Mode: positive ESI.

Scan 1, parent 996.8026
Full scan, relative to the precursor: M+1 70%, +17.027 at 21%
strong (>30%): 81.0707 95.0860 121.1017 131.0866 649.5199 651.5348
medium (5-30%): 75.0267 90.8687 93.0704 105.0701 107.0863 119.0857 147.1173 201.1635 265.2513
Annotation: Ion formula C65H106NO6+; adduct and structure open. Likely class: Glycerolipids. RT 15.6 min. Energy setting: 25.
Fragment ions: m/z 147.1173 C11H15+; m/z 131.0866 C10H11+; m/z 121.1017 C9H13+; m/z 119.0857 C9H11+; m/z 107.0863 C8H11+; m/z 105.0701 C8H9+; m/z 95.0860 C7H11+; m/z 93.0704 C7H9+; m/z 81.0707 C6H9+

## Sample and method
Source: Homo sapiens
Mass spectrometer: Thermo Q Exactive Orbitrap
Medium: DMEM with 10% fetal bovine serum
Strain: RCC4
Genotype: STBD1 knockdown (shSTBD1)
Method: positive ion mode
Material: renal cancer cells
Extract: methanol-chloroform lipid extraction
Project: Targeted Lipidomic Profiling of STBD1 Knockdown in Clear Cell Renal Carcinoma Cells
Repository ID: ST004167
